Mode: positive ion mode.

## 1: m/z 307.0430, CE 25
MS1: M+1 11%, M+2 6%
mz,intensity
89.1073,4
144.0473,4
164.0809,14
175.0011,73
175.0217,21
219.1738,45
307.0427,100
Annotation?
Precursor loses C5H8O4 to 175.0011. Low-mass fragments fit 89.1073 C4H13N2+. Eluted at 1.0 min.

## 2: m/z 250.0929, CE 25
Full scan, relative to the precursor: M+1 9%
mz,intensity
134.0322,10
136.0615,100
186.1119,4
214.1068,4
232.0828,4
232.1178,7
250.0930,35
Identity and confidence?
C10H12N5O3+; most likely C10H11N5O3 as [M+H]+. No structure assigned. Eluted at 1.0 min.
Chance of each structure: Adenosine, Nc1ncnc2c1ncn2C1OC(CO)C(O)C1O as [M+H-H2O]+: 0.17; Nc1ncnc2c1ncn2C1OC(CO)=CC1O as [M+H]+: 0.08; other: 0.75
Annotated peaks: 136.0615 C5H6N5+; 232.0828 C10H10N5O2+; 250.0930 C10H12N5O3+ precursor

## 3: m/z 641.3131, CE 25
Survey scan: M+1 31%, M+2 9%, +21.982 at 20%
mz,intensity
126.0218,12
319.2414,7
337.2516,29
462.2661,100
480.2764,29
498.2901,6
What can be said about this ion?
Best ion formula, uncertain: C28H53N2O10S2+. Eluted at 1.0 min.
Chance of each structure for C28H49NO10S2 [M+NH4]+: CC(CCC(=O)NCCS(=O)(=O)O)C1CCC2C3C(O)CC4CC(OS(=O)(=O)CCO)CCC4(C)C3CC(O)C12C (in silico): 0.15; other: 0.85
Annotated peaks: 126.0218 C2H8NO3S+; 337.2516 C16H37N2O3S+; 498.2901 C26H44NO6S+

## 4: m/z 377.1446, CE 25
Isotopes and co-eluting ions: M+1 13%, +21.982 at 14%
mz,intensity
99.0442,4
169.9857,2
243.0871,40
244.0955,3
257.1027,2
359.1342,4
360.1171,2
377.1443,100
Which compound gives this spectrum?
[M+H]+ of C17H20N4O6, probably Riboflavin, Cc1cc2nc3c(=O)[nH]c(=O)nc-3n(CC(O)C(O)C(O)CO)c2cc1C. Eluted at 1.0 min.
Chance of each structure for C17H20N4O6 [M+H]+: Riboflavin, Cc1cc2nc3c(=O)[nH]c(=O)nc-3n(CC(O)C(O)C(O)CO)c2cc1C: 0.87; other: 0.13
Annotated peaks: 99.0442 C5H7O2+; 359.1342 C17H19N4O5+; 377.1443 C17H21N4O6+ precursor

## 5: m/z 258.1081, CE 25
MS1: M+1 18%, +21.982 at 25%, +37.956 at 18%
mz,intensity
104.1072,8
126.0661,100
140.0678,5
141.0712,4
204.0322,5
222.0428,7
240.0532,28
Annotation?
C10H16N3O5+; most likely C10H15N3O5 as [M+H]+. No structure assigned. Eluted at 1.0 min.
Chance of each structure for C10H15N3O5 [M+H]+: 5-Methylcytidine, Cc1cn(C2OC(CO)C(O)C2O)c(=O)nc1N: 0.24; N4-methylcytidine, CNc1ccn(C2OC(CO)C(O)C2O)c(=O)n1: 0.06; COc1nc(=N)ccn1C1OC(CO)C(O)C1O: 0.03; other: 0.67
Annotated peaks: 126.0661 C5H8N3O+

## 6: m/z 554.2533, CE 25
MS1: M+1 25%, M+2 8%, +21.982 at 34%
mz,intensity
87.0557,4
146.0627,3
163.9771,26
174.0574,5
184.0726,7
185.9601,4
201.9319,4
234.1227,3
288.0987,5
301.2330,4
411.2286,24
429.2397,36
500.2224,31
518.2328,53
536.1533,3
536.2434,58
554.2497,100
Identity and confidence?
Precursor loses H2O to 536.2434, 2 H2O to 518.2328, 3 H2O to 500.2224. Low-mass fragments fit 87.0557 C3H7N2O+. Ranked ion formulas (unconfirmed): C27H36N7O4S+ (score 0.08, explains 84%). Eluted at 1.0 min.

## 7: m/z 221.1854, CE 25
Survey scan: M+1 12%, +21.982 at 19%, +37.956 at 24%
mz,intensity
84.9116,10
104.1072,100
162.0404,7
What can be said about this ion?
Best ion formula, uncertain: C10H25N2O3+. This scan alone may not settle the call. Eluted at 1.0 min.
Annotated peaks: 104.1072 C5H14NO+

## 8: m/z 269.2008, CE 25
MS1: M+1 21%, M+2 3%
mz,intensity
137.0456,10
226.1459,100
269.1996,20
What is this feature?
[M+H]+ of C18H24N2; best candidate, uncertain: N-propan-2-yl-4-[4-(propan-2-ylamino)phenyl]aniline, CC(C)Nc1ccc(-c2ccc(NC(C)C)cc2)cc1. Eluted at 1.0 min.
Chance of each structure for C18H24N2 [M+H]+: N-propan-2-yl-4-[4-(propan-2-ylamino)phenyl]aniline, CC(C)Nc1ccc(-c2ccc(NC(C)C)cc2)cc1: 0.57; other: 0.43
Annotated peaks: 226.1459 C15H18N2+•; 269.1996 C18H25N2+ precursor

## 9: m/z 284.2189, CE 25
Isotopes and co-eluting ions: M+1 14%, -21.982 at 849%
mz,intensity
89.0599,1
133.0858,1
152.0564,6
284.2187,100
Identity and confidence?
Composition C14H31NNaO3+; not identified further. This ion alone may not settle the call. Eluted at 1.0 min.

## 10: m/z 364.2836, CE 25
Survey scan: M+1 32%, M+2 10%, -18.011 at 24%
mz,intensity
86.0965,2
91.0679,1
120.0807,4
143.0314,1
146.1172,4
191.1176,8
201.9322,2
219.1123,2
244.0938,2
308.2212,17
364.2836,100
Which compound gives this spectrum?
Precursor loses C4H8 to 308.2212. Low-mass fragments fit 120.0807 C8H10N+, 86.0965 C5H12N+. Possible markers: 120.0807 (phenylalanine immonium). Eluted at 1.0 min.

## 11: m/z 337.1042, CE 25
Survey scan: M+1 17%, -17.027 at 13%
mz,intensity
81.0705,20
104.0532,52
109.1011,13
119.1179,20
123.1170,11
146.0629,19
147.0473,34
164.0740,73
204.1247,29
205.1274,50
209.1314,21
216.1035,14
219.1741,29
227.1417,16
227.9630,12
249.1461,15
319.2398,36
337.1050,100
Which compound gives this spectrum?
Best ion formula, uncertain: C18H18NaO5+. This spectrum alone may not be enough to confirm it. Much of the strong signal is not assigned to this ion. Eluted at 1.1 min.

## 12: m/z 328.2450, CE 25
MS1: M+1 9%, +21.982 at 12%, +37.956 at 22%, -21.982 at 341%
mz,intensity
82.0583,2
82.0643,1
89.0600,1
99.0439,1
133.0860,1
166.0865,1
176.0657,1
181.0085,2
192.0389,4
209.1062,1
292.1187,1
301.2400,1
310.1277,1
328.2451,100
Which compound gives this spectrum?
Best ion formula, uncertain: C16H35NNaO4+. This ion alone may not settle the call. Eluted at 1.1 min.

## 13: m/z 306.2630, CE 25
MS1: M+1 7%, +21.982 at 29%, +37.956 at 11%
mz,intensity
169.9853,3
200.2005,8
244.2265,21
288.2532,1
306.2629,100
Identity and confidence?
Best ion formula, uncertain: C16H36NO4+. Eluted at 1.1 min.
Annotated peaks: 200.2005 C12H26NO+; 244.2265 C14H30NO2+; 288.2532 C16H34NO3+; 306.2629 C16H36NO4+ precursor

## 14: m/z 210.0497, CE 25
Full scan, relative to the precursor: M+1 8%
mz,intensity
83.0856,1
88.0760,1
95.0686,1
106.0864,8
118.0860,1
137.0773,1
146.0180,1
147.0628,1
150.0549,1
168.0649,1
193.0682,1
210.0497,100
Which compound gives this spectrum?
No annotation. Eluted at 1.1 min.

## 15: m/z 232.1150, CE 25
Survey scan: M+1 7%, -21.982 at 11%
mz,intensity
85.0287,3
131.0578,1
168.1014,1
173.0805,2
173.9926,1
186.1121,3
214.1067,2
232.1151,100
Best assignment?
Composition C8H19NNaO5+; not identified further. This ion alone may not settle the call. Eluted at 1.1 min.

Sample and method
Organism: Mus musculus
Acquired on: Thermo Q Exactive Plus Orbitrap
Genotype: wild type
Material: liver
Time: 3 h NAC
Method: positive mode, reversed phase C18
Treatment: 24 h fasting then N-acetylcysteine
Sample: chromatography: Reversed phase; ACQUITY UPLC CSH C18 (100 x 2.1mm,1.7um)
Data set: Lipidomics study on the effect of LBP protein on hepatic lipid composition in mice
